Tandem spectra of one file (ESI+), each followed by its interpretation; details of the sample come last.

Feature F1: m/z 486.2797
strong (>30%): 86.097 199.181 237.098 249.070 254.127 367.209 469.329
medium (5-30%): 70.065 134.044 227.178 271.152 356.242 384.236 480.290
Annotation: Fragments with one fitting formula: 86.097 C5H12N+, 70.065 C4H8N+. Often a marker: 86.097 (leucine or isoleucine immonium), 70.065 (proline immonium); isomers are possible. Observed at 3.3 min.

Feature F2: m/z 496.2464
strong (>30%): 136.078 202.086
medium (5-30%): 115.052 [C4H7N2O2+] 137.082 157.064 167.046 [C7H7N2O3+] 174.091 185.059 203.087 250.122 295.170 320.129 [C20H18NO3+ loss of C2H16N4O5] 321.131 365.150 [C21H21N2O4+ loss of CH13N3O4]
Annotation: Ion C22H34N5O8+, likely [M+H]+ of C22H33N5O8; structure open. Class: Polypeptides. Observed at 2.9 min.
Structure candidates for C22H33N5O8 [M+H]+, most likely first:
- CCC(C)C(NC(=O)C(Cc1ccc(O)cc1)NC(=O)C(CC(N)=O)NC(=O)C(N)CO)C(=O)O (in silico), p=7%
- CC(C)CC(NC(=O)C(Cc1ccc(O)cc1)NC(=O)C(CC(N)=O)NC(=O)C(N)CO)C(=O)O (in silico), p=6%
- none of these, p=87%

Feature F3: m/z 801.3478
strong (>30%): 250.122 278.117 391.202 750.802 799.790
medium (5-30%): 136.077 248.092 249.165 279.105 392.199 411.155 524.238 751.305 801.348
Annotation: Fragments with one fitting formula: 136.077 C8H10NO+. Often a marker: 136.077 (tyrosine immonium); isomers are possible. Observed at 3.0 min.

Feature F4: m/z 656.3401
strong (>30%): 279.135 338.202 [C12H28N5O6+] 386.728
medium (5-30%): 280.139 324.204 330.186 338.704 368.205 372.731 387.229 435.254 453.294 481.290 [C25H41N2O7+ loss of C7H5N5O] 544.277 [C27H38N5O7+ loss of C5H8N2O]
Annotation: Ion C32H46N7O8+, likely [M+H]+ of C32H45N7O8; structure open. This scan alone may not settle the call. Observed at 3.2 min.
Structure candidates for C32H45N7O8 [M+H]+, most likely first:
- CC(N)C(=O)N1CCCC1C(=O)N1CCCC1C(=O)NC(CCC(N)=O)C(=O)N1CCCC1C(=O)NC(Cc1ccccc1)C(=O)O (in silico), p=14%
- none of these, p=86%

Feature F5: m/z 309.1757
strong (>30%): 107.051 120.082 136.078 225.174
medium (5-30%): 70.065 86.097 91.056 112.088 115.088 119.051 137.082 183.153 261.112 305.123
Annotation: Fragments with one fitting formula: 120.082 C8H10N+, 115.088 C5H11N2O+, 107.051 C7H7O+, 91.056 C7H7+, 86.097 C5H12N+, 70.065 C4H8N+. Often a marker: 120.082 (phenylalanine immonium), 91.056 (benzyl or tropylium); isomers are possible. Observed at 3.0 min.

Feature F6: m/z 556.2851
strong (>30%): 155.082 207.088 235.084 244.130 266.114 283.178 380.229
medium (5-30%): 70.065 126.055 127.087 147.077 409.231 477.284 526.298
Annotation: Fragments with one fitting formula: 70.065 C4H8N+. Often a marker: 70.065 (proline immonium); isomers are possible. Observed at 2.6 min.

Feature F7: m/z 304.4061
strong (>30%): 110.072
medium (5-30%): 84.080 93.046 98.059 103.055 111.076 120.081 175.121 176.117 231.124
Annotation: Fragments with one fitting formula: 103.055 C8H7+, 84.080 C5H10N+. Observed at 2.1 min.

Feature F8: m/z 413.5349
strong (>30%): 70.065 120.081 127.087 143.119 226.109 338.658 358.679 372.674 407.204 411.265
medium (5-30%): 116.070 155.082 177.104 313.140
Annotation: Fragments with one fitting formula: 120.081 C8H10N+, 116.070 C5H10NO2+, 70.065 C4H8N+. Often a marker: 120.081 (phenylalanine immonium), 70.065 (proline immonium); isomers are possible. Observed at 3.7 min.

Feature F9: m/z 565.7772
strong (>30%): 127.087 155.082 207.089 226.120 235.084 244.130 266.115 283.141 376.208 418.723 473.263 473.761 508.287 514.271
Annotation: Unknown. Observed at 2.2 min.

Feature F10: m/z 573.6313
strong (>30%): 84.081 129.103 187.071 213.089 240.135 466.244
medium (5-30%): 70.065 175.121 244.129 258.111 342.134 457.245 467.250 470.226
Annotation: Fragments with one fitting formula: 84.081 C5H10N+, 70.065 C4H8N+. Often a marker: 84.081 (lysine or pipecolate immonium), 70.065 (proline immonium); isomers are possible. Observed at 3.1 min.

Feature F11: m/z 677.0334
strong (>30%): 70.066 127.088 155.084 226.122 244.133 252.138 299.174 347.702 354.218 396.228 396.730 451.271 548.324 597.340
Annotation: Fragments with one fitting formula: 70.066 C4H8N+. Often a marker: 70.066 (proline immonium); isomers are possible. Observed at 3.0 min.

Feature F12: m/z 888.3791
strong (>30%): 202.085 [C8H8N7+] 365.149 478.234
medium (5-30%): 136.077 [C8H10NO+] 248.090 249.163 [C14H21N2O2+] 277.158 279.101 366.152 411.156 479.237 524.239 641.298 888.379 [C39H54N9O15+ precursor]
Annotation: Ion C39H54N9O15+, likely [M+H]+ of C39H53N9O15; structure open. Observed at 3.0 min.
Structure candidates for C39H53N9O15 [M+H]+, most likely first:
- CC(C)CC(NC(=O)C(Cc1ccc(O)cc1)NC(=O)C(CC(N)=O)NC(=O)C(N)CO)C(=O)NC(Cc1ccc(O)cc1)C(=O)NC(CC(=O)O)C(=O)NC(CC(N)=O)C(=O)O (in silico), p=15%
- none of these, p=85%

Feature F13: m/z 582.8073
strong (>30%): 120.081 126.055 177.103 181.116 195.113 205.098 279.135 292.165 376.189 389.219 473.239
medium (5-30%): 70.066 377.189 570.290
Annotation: Fragments with one fitting formula: 120.081 C8H10N+, 70.066 C4H8N+. Often a marker: 120.081 (phenylalanine immonium), 70.066 (proline immonium); isomers are possible. Observed at 3.7 min.

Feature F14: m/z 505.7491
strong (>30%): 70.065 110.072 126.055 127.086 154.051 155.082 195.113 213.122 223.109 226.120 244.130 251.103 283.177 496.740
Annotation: Fragments with one fitting formula: 70.065 C4H8N+. Often a marker: 70.065 (proline immonium); isomers are possible. Observed at 2.7 min.

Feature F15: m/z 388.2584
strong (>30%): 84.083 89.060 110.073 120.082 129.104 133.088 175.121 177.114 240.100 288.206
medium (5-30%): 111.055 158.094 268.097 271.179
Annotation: Fragments with one fitting formula: 120.082 C8H10N+, 89.060 C4H9O2+. Often a marker: 120.082 (phenylalanine immonium), 89.060 (polyethylene glycol unit); isomers are possible. Observed at 3.0 min.

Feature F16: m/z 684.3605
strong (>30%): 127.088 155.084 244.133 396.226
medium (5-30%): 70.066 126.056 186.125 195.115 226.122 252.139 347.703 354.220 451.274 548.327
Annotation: Fragments with one fitting formula: 127.088 C6H11N2O+, 126.056 C6H8NO2+, 70.066 C4H8N+. Often a marker: 70.066 (proline immonium); isomers are possible. Observed at 2.9 min.

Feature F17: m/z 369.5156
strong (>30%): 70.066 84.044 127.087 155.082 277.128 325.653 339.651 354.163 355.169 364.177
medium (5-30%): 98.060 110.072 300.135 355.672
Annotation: Fragments with one fitting formula: 70.066 C4H8N+. Often a marker: 70.066 (proline immonium); isomers are possible. Observed at 2.5 min.

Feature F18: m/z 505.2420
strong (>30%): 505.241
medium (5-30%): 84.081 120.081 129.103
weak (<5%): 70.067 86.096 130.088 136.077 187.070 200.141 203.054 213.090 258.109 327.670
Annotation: Fragments with one fitting formula: 136.077 C8H10NO+, 120.081 C8H10N+, 86.096 C5H12N+, 84.081 C5H10N+, 70.067 C4H8N+. Often a marker: 136.077 (tyrosine immonium), 120.081 (phenylalanine immonium), 86.096 (leucine or isoleucine immonium); isomers are possible. Observed at 3.4 min.

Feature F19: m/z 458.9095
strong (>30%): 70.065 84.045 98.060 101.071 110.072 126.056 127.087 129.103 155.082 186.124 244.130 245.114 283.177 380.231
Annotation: Fragments with one fitting formula: 101.071 C4H9N2O+, 84.045 C4H6NO+, 70.065 C4H8N+. Often a marker: 84.045 (glutamate or glutamine fragment), 70.065 (proline immonium); isomers are possible. Observed at 2.4 min.

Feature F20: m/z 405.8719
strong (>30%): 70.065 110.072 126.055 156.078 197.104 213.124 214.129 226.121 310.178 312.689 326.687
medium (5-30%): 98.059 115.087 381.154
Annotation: Fragments with one fitting formula: 115.087 C5H11N2O+, 70.065 C4H8N+. Often a marker: 70.065 (proline immonium); isomers are possible. Observed at 0.9 min.

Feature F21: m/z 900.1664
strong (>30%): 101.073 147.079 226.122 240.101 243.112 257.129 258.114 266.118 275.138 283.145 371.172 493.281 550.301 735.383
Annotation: Fragments with one fitting formula: 101.073 C4H9N2O+. Observed at 2.9 min.

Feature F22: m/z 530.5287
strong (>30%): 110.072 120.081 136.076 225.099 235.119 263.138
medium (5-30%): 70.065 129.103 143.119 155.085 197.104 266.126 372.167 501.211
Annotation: Fragments with one fitting formula: 120.081 C8H10N+, 70.065 C4H8N+. Often a marker: 120.081 (phenylalanine immonium), 70.065 (proline immonium); isomers are possible. Observed at 3.7 min.

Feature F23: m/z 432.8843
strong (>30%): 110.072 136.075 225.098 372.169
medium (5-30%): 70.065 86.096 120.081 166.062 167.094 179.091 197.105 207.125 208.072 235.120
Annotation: Fragments with one fitting formula: 120.081 C8H10N+, 86.096 C5H12N+, 70.065 C4H8N+. Often a marker: 120.081 (phenylalanine immonium), 86.096 (leucine or isoleucine immonium), 70.065 (proline immonium); isomers are possible. Observed at 3.7 min.

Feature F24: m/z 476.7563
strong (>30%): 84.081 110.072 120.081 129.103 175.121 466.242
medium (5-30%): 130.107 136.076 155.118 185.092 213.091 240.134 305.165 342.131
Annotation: Fragments with one fitting formula: 84.081 C5H10N+. Often a marker: 84.081 (lysine or pipecolate immonium); isomers are possible. Observed at 3.2 min.

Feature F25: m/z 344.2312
strong (>30%): 89.061 [C4H9O2+] 133.088
medium (5-30%): 110.073 127.089 134.090 175.119 177.112 [C8H17O4+ loss of C6H17NO4] 195.114 225.103 255.148 327.205 [C14H31O8+ loss of NH3]
weak (<5%): 86.097 87.046 167.093 [C6H15O5+ loss of C8H19NO3]
Annotation: Tentative composition C14H34NO8+. This scan alone may not settle the call. Observed at 2.8 min.

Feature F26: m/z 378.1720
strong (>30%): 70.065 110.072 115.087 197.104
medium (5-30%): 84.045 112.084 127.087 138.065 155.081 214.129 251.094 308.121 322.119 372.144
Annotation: Fragments with one fitting formula: 115.087 C5H11N2O+, 84.045 C4H6NO+, 70.065 C4H8N+. Often a marker: 84.045 (glutamate or glutamine fragment), 70.065 (proline immonium); isomers are possible. Observed at 1.1 min.

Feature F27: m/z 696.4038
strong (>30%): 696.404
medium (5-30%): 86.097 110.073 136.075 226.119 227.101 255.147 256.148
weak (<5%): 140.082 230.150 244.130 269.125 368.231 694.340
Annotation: Fragments with one fitting formula: 86.097 C5H12N+. Often a marker: 86.097 (leucine or isoleucine immonium); isomers are possible. Observed at 3.5 min.

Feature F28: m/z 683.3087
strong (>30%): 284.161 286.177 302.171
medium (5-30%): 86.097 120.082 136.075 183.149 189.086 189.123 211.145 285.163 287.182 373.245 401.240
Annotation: Fragments with one fitting formula: 120.082 C8H10N+, 86.097 C5H12N+. Observed at 3.6 min.

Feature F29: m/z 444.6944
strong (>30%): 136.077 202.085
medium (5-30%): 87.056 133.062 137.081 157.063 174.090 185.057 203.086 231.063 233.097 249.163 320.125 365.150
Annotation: Fragments with one fitting formula: 136.077 C8H10NO+, 87.056 C3H7N2O+. Often a marker: 136.077 (tyrosine immonium); isomers are possible. Observed at 3.0 min.

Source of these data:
Species: Homo sapiens
Acquired on: maXis
Preparation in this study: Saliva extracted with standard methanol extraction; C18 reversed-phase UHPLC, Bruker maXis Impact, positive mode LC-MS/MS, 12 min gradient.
Sample metadata: extract: methanol; time: time point 5; method: Vials; material: saliva
Dataset: SEED - Saliva Metabolomics
Accession: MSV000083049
